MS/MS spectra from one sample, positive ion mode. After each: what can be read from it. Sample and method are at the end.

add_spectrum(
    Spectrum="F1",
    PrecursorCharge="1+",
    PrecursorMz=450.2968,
    msms={50.030: 2, 50.033: 5, 57.070: (4, "C4H9+"), 67.054: 2, 69.070: 2, 71.085: (4, "C5H11+"), 81.070: 2, 83.085: (3, "C6H11+"), 85.101: 2, 86.096: (29, "C5H12N+"), 95.085: (3, "C7H11+"), 97.101: 2, 104.107: (4, "C5H14NO+"), 109.101: 2, 125.000: (5, "C2H6O4P+"), 163.015: (6, "C5H8O4P+"), 181.025: (3, "C5H10O5P+"), 184.073: (63, "C5H15NO4P+"), 185.077: 2, 352.218: 2, 391.223: (13, "C19H36O6P+ (loss of C3H9N)"), 450.297: (100, "C22H45NO6P+ precursor")}
)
A weak lead: LPC 14:0, C22H46NO7P, [M+H-H2O]+. (p = 0.64). Elutes at 819 s.

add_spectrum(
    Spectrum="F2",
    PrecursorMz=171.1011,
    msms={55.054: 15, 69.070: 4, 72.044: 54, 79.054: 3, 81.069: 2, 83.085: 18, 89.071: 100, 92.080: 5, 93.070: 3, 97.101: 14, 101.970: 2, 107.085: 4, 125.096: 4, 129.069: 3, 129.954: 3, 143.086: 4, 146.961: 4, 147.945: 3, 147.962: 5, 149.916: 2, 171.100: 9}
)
Composition C9H15O3+; not identified further. Elutes at 815 s.

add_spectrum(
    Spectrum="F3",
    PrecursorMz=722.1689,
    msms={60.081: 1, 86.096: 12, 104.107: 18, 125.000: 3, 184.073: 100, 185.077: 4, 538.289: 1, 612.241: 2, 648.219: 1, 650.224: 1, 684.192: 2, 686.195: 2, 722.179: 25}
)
Fragments with one fitting formula: 104.107 C5H14NO+, 86.096 C5H12N+. Commonly read as 104.107 (choline), though other structures fit. Elutes at 819 s.

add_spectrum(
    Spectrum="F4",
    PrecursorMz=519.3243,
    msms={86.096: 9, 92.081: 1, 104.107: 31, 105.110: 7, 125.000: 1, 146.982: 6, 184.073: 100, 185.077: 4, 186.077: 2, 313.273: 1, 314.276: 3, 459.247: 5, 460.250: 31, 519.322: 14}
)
Tentative composition C24H50NNaO7P+. What was isolated is the M+1 isotope of that ion. (p = 0.83). Elutes at 819 s.

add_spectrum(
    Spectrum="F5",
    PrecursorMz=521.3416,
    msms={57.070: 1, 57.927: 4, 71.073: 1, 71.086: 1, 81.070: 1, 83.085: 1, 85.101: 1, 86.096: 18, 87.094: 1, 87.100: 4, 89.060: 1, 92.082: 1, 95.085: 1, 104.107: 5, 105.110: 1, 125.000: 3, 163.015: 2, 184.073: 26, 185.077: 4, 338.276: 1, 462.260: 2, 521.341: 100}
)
Tentative composition C26H51NO7P+. What was isolated is the M+1 isotope of that ion. (p = 0.57). Elutes at 817 s.

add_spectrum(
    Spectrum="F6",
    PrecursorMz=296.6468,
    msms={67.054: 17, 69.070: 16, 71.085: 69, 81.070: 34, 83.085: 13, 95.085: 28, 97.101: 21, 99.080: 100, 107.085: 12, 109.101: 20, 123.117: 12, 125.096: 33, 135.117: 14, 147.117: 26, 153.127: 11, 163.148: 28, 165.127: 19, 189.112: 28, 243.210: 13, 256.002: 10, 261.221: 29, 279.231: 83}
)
Fragments with one fitting formula: 95.085 C7H11+, 83.085 C6H11+, 81.070 C6H9+, 71.085 C5H11+, 69.070 C5H9+, 67.054 C5H7+. Elutes at 815 s.

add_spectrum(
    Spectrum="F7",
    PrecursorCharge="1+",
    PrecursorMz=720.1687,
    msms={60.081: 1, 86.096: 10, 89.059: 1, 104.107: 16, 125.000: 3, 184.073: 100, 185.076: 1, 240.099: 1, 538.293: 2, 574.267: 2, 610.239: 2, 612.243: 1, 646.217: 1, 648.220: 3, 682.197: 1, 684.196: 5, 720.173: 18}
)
Fragments with one fitting formula: 104.107 C5H14NO+, 86.096 C5H12N+. Commonly read as 104.107 (choline), though other structures fit. Elutes at 818 s.

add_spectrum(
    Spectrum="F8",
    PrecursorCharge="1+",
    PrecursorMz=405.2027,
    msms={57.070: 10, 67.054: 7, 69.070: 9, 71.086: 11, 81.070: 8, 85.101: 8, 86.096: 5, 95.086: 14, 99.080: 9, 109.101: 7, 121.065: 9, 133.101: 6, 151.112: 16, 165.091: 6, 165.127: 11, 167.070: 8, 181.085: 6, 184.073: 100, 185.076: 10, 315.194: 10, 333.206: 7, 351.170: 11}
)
Tentative formulas, best first: C24H30NaO4+ (score 0.11, explains 90%). Fragments with one fitting formula: 165.127 C11H17O+, 165.091 C10H13O2+, 151.112 C10H15O+, 133.101 C10H13+, 121.065 C8H9O+, 109.101 C8H13+, 99.080 C6H11O+, 95.086 C7H11+, 86.096 C5H12N+, 85.101 C6H13+, 81.070 C6H9+, 71.086 C5H11+, 69.070 C5H9+, 67.054 C5H7+, 57.070 C4H9+. Elutes at 818 s.

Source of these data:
Organism: Homo sapiens
Method: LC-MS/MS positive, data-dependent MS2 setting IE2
Material: serum
Title: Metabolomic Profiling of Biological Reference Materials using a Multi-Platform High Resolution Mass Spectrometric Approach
